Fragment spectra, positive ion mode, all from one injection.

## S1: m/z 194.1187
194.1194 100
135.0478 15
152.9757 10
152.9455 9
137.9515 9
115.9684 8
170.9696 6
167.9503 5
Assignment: Composition C11H16NO2+; not identified further. This scan alone may not settle the call. tR 0.6 min.

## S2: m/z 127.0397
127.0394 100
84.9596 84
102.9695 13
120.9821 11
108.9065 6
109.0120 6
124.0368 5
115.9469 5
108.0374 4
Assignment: Ion formula probably C6H7O3+. This scan alone may not settle the call. tR 0.6 min.

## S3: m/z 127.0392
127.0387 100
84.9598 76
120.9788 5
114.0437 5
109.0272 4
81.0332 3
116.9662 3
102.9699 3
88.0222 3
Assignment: Ion formula probably C6H7O3+. tR 0.6 min.

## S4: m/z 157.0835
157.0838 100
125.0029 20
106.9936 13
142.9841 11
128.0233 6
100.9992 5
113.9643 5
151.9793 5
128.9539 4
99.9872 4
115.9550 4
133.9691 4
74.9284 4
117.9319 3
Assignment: Ion formula probably C6H14NaO3+. This spectrum alone may not be enough to confirm it. tR 0.8 min.

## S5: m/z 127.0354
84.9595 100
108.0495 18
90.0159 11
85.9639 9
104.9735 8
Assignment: Likely inorganic or metal-containing ion. This scan alone may not settle the call. tR 1.6 min.

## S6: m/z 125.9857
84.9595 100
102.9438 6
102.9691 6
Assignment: Reads as calcium adduct ion (CaC3H4NO2+). tR 1.9 min.

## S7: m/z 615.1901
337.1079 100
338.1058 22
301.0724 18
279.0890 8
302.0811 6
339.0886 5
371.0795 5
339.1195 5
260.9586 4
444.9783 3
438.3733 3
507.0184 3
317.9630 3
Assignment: Unknown. tR 2.2 min.

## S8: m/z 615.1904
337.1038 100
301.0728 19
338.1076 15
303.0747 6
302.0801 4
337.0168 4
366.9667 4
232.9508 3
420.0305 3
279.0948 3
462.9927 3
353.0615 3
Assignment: Not annotated. tR 2.2 min.

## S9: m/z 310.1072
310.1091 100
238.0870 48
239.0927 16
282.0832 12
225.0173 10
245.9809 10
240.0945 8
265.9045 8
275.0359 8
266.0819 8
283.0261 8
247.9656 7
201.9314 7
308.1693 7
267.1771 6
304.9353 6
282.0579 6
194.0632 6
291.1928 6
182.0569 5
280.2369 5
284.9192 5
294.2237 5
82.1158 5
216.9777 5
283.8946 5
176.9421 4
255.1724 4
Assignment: C18H16NO4+; most likely C18H15NO4 as [M+H]+. No structure assigned. tR 2.3 min.

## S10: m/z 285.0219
156.0111 100 C6H6NO2S+
285.0219 62 C10H10ClN4O2S+ precursor
157.0146 18
108.0442 8 C6H6NO+
92.0490 8 C6H6N+
254.1575 6
247.2396 6
261.9768 6
97.0722 6
155.9821 5
103.9802 5 C2H2NO2S+
226.0759 5
242.9458 5
130.9972 5
93.0527 4
130.0224 4
199.2043 4
243.1443 4
268.0965 4
183.0275 4
142.9987 4
266.9857 4
270.1170 4
278.9571 4
153.1206 4
181.1550 4
158.9979 4
184.0737 4
Assignment: Tentatively Sulfachloropyridazine, Nc1ccc(S(=O)(=O)Nc2ccc(Cl)nn2)cc1 (C10H9ClN4O2S, [M+H]+). tR 2.5 min.
Possible structures for C10H9ClN4O2S [M+H]+ (probability): Sulfachloropyridazine, Nc1ccc(S(=O)(=O)Nc2ccc(Cl)nn2)cc1: 0.56; Sulfaclozine, Nc1ccc(S(=O)(=O)Nc2cncc(Cl)n2)cc1: 0.34; sulfachlorpyrazine, Nc1ccc(S(=O)(=O)Nc2cnc(Cl)cn2)cc1: 0.04; something else: 0.06

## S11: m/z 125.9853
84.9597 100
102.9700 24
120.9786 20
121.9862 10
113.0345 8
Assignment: Reads as calcium adduct ion (CaC3H4NO2+). tR 2.9 min.

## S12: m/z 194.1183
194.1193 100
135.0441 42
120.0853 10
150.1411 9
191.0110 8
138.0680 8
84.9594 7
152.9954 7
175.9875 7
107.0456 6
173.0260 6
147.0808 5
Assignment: Ion formula probably C11H16NO2+. tR 3.0 min.

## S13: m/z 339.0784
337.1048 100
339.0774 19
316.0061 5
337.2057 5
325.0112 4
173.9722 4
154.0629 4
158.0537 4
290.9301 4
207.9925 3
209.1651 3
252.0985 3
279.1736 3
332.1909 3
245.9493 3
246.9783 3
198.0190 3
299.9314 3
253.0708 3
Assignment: Ion formula probably C13H15N4O5S+. This scan alone may not settle the call. Some main peaks are unassigned, so the spectrum may be mixed. tR 3.2 min.

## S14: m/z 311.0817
311.0819 100 C12H15N4O4S+ precursor
156.0776 35 C6H10N3O2+ (*Nc1cc(OC)nc(OC)n1)
156.0122 17 C6H6NO2S+ (*S(=O)(=O)c1ccc(N)cc1)
92.0505 8 C6H6N+ (*c1ccc(N)cc1)
173.0594 5
108.0437 4 C6H6NO+
157.0752 4 C10H9N2+
154.0596 3
141.0548 3 C7H9O3+
218.0232 3 C6H8N3O4S+ (*S(=O)(=O)Nc1cc(OC)nc(OC)n1)
155.0719 3
245.1060 3
157.0141 2
309.1261 2
191.1538 2
266.1023 2
287.0313 2
236.0372 1 C11H10NO3S+ loss of CH5N3O
228.9673 1
189.1340 1
93.0513 1
151.1783 1
309.0950 1
261.9325 1
278.9484 1
154.0365 1
191.0131 1
Assignment: [M+H]+ of C12H14N4O4S, probably Sulfadimethoxine, COc1cc(NS(=O)(=O)c2ccc(N)cc2)nc(OC)n1. Likely class: Benzene and substituted derivatives. tR 3.3 min.
Possible structures for C12H14N4O4S [M+H]+ (probability): Sulfadimethoxine, COc1cc(NS(=O)(=O)c2ccc(N)cc2)nc(OC)n1: 0.75; sulphamoprine, COc1cc(OC)nc(NS(=O)(=O)c2ccc(N)cc2)n1: 0.09; Sulfadoxine, COc1ncnc(NS(=O)(=O)c2ccc(N)cc2)c1OC: 0.05; something else: 0.11

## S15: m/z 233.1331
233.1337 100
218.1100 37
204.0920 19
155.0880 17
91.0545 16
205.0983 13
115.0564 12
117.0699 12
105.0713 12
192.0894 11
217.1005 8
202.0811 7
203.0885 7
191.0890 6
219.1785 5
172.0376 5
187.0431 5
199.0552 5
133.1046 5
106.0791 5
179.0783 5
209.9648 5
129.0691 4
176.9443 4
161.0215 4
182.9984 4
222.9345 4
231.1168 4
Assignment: Ion formula probably C18H17+. tR 4.0 min.

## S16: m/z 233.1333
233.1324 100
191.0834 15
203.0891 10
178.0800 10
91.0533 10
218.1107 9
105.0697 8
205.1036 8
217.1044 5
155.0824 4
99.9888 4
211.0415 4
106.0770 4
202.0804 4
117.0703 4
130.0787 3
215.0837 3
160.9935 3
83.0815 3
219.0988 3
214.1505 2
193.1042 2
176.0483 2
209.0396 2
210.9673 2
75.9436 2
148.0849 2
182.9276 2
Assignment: Composition C18H17+; not identified further. This scan alone may not settle the call. tR 4.0 min.

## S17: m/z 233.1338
233.1325 100 C18H17+ precursor
91.0551 25 C7H7+
203.0867 16 C16H11+ loss of C2H6
191.0865 16 C15H11+ loss of C3H6
218.1095 11
205.1053 10
204.0945 8
155.0890 5
202.0740 5
117.0687 5 C9H9+
192.0953 5
105.0746 4
178.0771 3
166.0430 3
180.0813 3
183.0186 3
189.0361 3
224.9555 3
176.0628 3
179.9998 3
165.0680 3
179.1122 3
118.0735 2
225.0497 2
189.0648 2
206.1110 2
217.1055 2
229.0420 2
Assignment: Composition C18H17+; not identified further. This scan alone may not settle the call. tR 4.0 min.

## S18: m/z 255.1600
195.1386 100 C12H19O2+ loss of C2H4O2
196.1431 17
149.1335 13 C11H17+
135.1202 12
167.1426 12 C11H19O+ loss of C3H4O3
193.1559 11
121.0999 11
151.1473 10 C11H19+
180.9528 9
150.1423 8
179.0787 8
237.1559 8
154.1297 8
177.9670 8
177.0141 7
249.0767 7
110.1050 7
139.0736 7
181.0904 6
234.0305 6
229.9516 6
207.0453 5
124.1199 5
243.1106 5
217.9795 4
221.8842 4
232.0539 4
248.9968 4
Assignment: Ion formula probably C14H23O4+. tR 4.3 min.

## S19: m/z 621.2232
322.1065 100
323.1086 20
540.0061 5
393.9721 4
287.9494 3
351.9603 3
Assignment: Ion formula probably C34H34N2NaO8+. tR 4.5 min.

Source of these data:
MS platform: impact
Run details: run type: standard; method: C18 reverse phase, ESI positive, Maxis Impact HD
Data set: Malawi Legume Study
Accession: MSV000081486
